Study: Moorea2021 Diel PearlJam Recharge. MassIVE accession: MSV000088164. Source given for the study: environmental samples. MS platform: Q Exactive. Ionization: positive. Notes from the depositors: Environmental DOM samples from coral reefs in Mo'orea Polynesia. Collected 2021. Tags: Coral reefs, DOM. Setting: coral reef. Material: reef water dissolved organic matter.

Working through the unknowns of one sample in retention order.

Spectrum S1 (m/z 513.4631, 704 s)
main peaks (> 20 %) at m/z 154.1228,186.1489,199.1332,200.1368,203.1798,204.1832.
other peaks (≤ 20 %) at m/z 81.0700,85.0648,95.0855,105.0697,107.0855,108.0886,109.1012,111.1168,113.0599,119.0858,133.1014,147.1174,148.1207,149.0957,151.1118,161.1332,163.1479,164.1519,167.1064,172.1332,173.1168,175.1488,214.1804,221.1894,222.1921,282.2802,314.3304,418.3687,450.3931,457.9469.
Tentative composition C30H61N2O4+.
Peak formulas, by exact mass: 81.0700: C6H9+; 85.0648: C5H9O+; 95.0855: C7H11+; 105.0697: C8H9+; 107.0855: C8H11+; 109.1012: C8H13+; 113.0599: C6H9O2+; 119.0858: C9H11+; 133.1014: C10H13+; 147.1174: C11H15+; 149.0957: C10H13O+; 151.1118: C10H15O+; 154.1228: C9H16NO+; 161.1332: C12H17+; 163.1479: C12H19+; 172.1332: C9H18NO2+; 173.1168: C9H17O3+; 175.1488: C13H19+; 186.1489: C10H20NO2+; 199.1332: C11H19O3+; 203.1798: C15H23+; 214.1804: C12H24NO2+; 221.1894: C15H25O+; 282.2802: C18H36NO+; 418.3687: C27H48NO2+ (loss of C3H13NO2); 450.3931: C28H52NO3+ (loss of C2H9NO)

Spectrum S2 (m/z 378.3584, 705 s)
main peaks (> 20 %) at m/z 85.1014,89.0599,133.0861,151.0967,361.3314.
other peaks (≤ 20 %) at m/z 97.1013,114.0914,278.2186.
[M+NH4]+ of C21H44O4; a weak lead is 2-[2-(2-pentadecoxyethoxy)ethoxy]ethanol, CCCCCCCCCCCCCCCOCCOCCOCCO or something close to it. Likely class: Organooxygen compounds.
Peak formulas, by exact mass: 85.1014: C6H13+; 97.1013: C7H13+; 151.0967: C6H15O4+; 361.3314: C21H45O4+ (loss of NH3)
Structure candidates for C21H44O4 [M+NH4]+, most likely first: 2-[2-(2-pentadecoxyethoxy)ethoxy]ethanol, CCCCCCCCCCCCCCCOCCOCCOCCO, p=66%; other, p=34%

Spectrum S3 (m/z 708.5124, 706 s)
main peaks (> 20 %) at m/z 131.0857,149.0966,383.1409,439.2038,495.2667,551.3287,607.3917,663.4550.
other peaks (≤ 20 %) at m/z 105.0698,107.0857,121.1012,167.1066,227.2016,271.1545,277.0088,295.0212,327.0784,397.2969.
Losses from the precursor: C2H7N to 663.4550. Low-mass fragments fit 149.0966 C10H13O+, 131.0857 C10H11+, 107.0857 C8H11+, 105.0698 C8H9+. No confident formula. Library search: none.

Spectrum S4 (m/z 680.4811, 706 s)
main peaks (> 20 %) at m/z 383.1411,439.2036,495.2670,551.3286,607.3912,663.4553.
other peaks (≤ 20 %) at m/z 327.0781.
Likely Tris(2,4-di-tert-butylphenyl)phosphate, CC(C)(C)c1ccc(OP(=O)(Oc2ccc(C(C)(C)C)cc2C(C)(C)C)Oc2ccc(C(C)(C)C)cc2C(C)(C)C)c(C(C)(C)C)c1 (C42H63O4P, [M+NH4]+). Likely class: Organic phosphoric acids and derivatives.
Peak formulas, by exact mass: 327.0781: C18H16O4P+; 383.1411: C22H24O4P+; 439.2036: C26H32O4P+; 495.2670: C30H40O4P+; 551.3286: C34H48O4P+; 607.3912: C38H56O4P+ (loss of C4H11N); 663.4553: C42H64O4P+ (loss of NH3)
Structure candidates for C42H63O4P [M+NH4]+, most likely first: Tris(2,4-di-tert-butylphenyl)phosphate, CC(C)(C)c1ccc(OP(=O)(Oc2ccc(C(C)(C)C)cc2C(C)(C)C)Oc2ccc(C(C)(C)C)cc2C(C)(C)C)c(C(C)(C)C)c1, p=84%; other, p=16%

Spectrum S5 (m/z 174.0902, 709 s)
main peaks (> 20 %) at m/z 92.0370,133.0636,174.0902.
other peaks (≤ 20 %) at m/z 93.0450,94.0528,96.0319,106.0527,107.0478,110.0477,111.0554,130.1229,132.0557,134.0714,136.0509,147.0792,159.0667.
Losses from the precursor: HCN to 147.0792. Low-mass fragments fit 134.0714 C7H8N3+, 132.0557 C7H6N3+. No confident formula. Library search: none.

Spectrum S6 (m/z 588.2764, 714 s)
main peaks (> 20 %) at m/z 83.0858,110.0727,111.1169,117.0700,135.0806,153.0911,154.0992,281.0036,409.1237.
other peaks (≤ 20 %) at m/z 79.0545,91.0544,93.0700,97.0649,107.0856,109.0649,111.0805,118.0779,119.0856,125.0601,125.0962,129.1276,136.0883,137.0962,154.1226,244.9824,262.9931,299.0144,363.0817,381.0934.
Low-mass fragments fit 135.0806 C9H11O+, 129.1276 C8H17O+, 125.0962 C8H13O+, 119.0856 C9H11+, 117.0700 C9H9+, 111.1169 C8H15+, 111.0805 C7H11O+, 107.0856 C8H11+, 93.0700 C7H9+, 91.0544 C7H7+, 83.0858 C6H11+. No confident formula. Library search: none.

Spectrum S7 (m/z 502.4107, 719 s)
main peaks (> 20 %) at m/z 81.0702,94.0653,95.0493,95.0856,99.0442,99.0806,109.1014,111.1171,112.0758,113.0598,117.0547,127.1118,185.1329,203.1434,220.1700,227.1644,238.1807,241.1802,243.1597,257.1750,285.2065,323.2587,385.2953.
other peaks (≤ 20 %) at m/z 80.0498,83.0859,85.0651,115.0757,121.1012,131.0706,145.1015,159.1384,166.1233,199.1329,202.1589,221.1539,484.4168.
Tentative composition C28H56NO6+. A better scan would help confirm this.
Peak formulas, by exact mass: 80.0498: C5H6N+; 81.0702: C6H9+; 83.0859: C6H11+; 85.0651: C5H9O+; 94.0653: C6H8N+; 95.0493: C6H7O+; 95.0856: C7H11+; 99.0442: C5H7O2+; 99.0806: C6H11O+; 109.1014: C8H13+; 111.1171: C8H15+; 112.0758: C6H10NO+; 113.0598: C6H9O2+; 115.0757: C6H11O2+; 117.0547: C5H9O3+; 121.1012: C9H13+; 127.1118: C8H15O+; 131.0706: C6H11O3+; 145.1015: C11H13+; 159.1384: C9H19O2+; 166.1233: C10H16NO+; 185.1329: C14H17+; 199.1329: C11H19O3+; 202.1589: C14H20N+; 203.1434: C14H19O+; 220.1700: C14H22NO+; 221.1539: C14H21O2+; 227.1644: C13H23O3+; 238.1807: C14H24NO2+; 241.1802: C14H25O3+; 243.1597: C13H23O4+; 257.1750: C14H25O4+; 285.2065: C16H29O4+; 385.2953: C22H41O5+

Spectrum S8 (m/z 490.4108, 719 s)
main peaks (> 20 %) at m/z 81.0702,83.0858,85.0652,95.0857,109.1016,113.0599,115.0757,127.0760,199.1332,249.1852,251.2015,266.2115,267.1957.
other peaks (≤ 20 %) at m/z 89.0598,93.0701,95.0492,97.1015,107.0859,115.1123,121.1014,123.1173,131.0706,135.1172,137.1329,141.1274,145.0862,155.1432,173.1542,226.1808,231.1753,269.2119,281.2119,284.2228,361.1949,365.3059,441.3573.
Tentative composition C27H56NO6+.
Peak formulas, by exact mass: 81.0702: C6H9+; 83.0858: C6H11+; 85.0652: C5H9O+; 93.0701: C7H9+; 95.0492: C6H7O+; 95.0857: C7H11+; 97.1015: C7H13+; 107.0859: C8H11+; 109.1016: C8H13+; 113.0599: C6H9O2+; 115.0757: C6H11O2+; 115.1123: C7H15O+; 121.1014: C9H13+; 123.1173: C9H15+; 127.0760: C7H11O2+; 131.0706: C6H11O3+; 135.1172: C10H15+; 137.1329: C10H17+; 141.1274: C9H17O+; 145.0862: C7H13O3+; 155.1432: C10H19O+; 173.1542: C10H21O2+; 199.1332: C11H19O3+; 226.1808: C13H24NO2+; 231.1753: C16H23O+; 249.1852: C16H25O2+; 251.2015: C16H27O2+; 266.2115: C16H28NO2+; 267.1957: C16H27O3+; 269.2119: C16H29O3+; 441.3573: C26H49O5+ (loss of CH7NO)

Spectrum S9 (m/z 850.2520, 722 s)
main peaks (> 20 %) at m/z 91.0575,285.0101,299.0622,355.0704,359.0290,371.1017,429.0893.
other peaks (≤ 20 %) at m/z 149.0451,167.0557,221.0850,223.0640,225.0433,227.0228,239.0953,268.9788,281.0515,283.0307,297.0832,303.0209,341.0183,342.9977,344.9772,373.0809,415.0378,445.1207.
Reads as siloxane background ion.

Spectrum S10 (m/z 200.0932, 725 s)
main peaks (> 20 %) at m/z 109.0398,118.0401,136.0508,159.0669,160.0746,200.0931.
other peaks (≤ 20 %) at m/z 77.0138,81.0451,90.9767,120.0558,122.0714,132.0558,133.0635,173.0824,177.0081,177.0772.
Ion formula C10H10N5+; adduct and structure open.
Peak formulas, by exact mass: 77.0138: C4HN2+; 81.0451: C4H5N2+; 118.0401: C6H4N3+ (loss of C4H6N2); 120.0558: C6H6N3+ (loss of C4H4N2); 122.0714: C6H8N3+ (loss of C4H2N2); 132.0558: C7H6N3+ (loss of C3H4N2); 133.0635: C7H7N3+•; 159.0669: C8H7N4+ (loss of C2H3N); 160.0746: C8H8N4+•; 173.0824: C9H9N4+ (loss of HCN); 200.0931: C10H10N5+ precursor

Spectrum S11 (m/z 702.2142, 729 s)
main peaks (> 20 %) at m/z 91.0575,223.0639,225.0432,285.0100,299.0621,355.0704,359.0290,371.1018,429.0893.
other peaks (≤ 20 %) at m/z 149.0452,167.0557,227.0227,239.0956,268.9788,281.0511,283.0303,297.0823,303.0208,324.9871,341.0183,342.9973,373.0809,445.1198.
Reads as siloxane background ion.

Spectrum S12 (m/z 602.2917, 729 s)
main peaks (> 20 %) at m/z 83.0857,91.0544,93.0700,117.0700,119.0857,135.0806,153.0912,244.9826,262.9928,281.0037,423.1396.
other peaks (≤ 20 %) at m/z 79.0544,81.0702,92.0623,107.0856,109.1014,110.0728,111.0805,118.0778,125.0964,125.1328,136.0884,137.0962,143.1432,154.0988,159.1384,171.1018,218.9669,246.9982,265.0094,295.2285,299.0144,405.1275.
Low-mass fragments fit 171.1018 C9H15O3+, 143.1432 C9H19O+, 137.0962 C9H13O+, 135.0806 C9H11O+, 125.1328 C9H17+, 119.0857 C9H11+, 117.0700 C9H9+, 111.0805 C7H11O+, 107.0856 C8H11+, 93.0700 C7H9+, 91.0544 C7H7+, 83.0857 C6H11+. Often a marker: 91.0544 (benzyl or tropylium); isomers are possible. No confident formula. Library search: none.

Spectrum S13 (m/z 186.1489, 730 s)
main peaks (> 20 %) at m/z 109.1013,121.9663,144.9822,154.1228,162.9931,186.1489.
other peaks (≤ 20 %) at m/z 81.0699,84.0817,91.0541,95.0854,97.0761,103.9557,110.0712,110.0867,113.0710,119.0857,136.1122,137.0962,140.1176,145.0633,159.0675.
Tentative composition C10H20NO2+. This spectrum alone may not be enough to confirm it.

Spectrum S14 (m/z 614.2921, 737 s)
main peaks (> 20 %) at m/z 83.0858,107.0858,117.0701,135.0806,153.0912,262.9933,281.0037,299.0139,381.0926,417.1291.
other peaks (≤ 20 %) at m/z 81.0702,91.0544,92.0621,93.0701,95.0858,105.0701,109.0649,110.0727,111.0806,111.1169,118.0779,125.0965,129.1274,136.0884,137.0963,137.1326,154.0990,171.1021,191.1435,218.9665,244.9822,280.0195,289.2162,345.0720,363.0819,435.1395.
Low-mass fragments fit 171.1021 C9H15O3+, 137.1326 C10H17+, 137.0963 C9H13O+, 135.0806 C9H11O+, 129.1274 C8H17O+, 117.0701 C9H9+, 111.1169 C8H15+, 111.0806 C7H11O+, 107.0858 C8H11+, 105.0701 C8H9+, 95.0858 C7H11+, 93.0701 C7H9+, 91.0544 C7H7+, 83.0858 C6H11+, 81.0702 C6H9+. Often a marker: 91.0544 (benzyl or tropylium); isomers are possible. Tentative formulas, best first: C28H44N3O12+, score 0.30. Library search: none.

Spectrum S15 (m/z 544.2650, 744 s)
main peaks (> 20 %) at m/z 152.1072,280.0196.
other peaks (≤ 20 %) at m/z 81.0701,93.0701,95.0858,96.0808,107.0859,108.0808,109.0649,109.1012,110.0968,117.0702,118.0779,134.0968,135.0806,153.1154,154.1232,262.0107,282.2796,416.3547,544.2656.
Low-mass fragments fit 154.1232 C9H16NO+, 152.1072 C9H14NO+, 135.0806 C9H11O+, 134.0968 C9H12N+, 117.0702 C9H9+, 107.0859 C8H11+, 93.0701 C7H9+. No confident formula. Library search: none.

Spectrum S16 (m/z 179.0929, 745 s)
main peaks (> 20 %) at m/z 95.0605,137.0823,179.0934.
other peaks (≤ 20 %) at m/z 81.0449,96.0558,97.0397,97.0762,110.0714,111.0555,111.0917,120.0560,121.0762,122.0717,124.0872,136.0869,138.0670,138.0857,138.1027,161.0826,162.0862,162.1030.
C8H11N4O+; most likely C8H10N4O as [M+H]+. No structure assigned.
Peak formulas, by exact mass: 81.0449: C4H5N2+ (loss of C4H6N2O); 95.0605: C5H7N2+ (loss of C3H4N2O); 96.0558: C4H6N3+ (loss of C4H5NO); 97.0397: C4H5N2O+ (loss of C4H6N2); 97.0762: C5H9N2+ (loss of C3H2N2O); 110.0714: C5H8N3+ (loss of C3H3NO); 111.0917: C6H11N2+ (loss of C2N2O); 120.0560: C6H6N3+ (loss of C2H5NO); 121.0762: C7H9N2+ (loss of CH2N2O); 122.0717: C6H8N3+ (loss of C2H3NO); 136.0869: C7H10N3+ (loss of HNCO); 137.0823: C6H9N4+ (loss of C2H2O); 138.0670: C6H8N3O+ (loss of C2H3N); 161.0826: C8H9N4+ (loss of H2O); 179.0934: C8H11N4O+ precursor
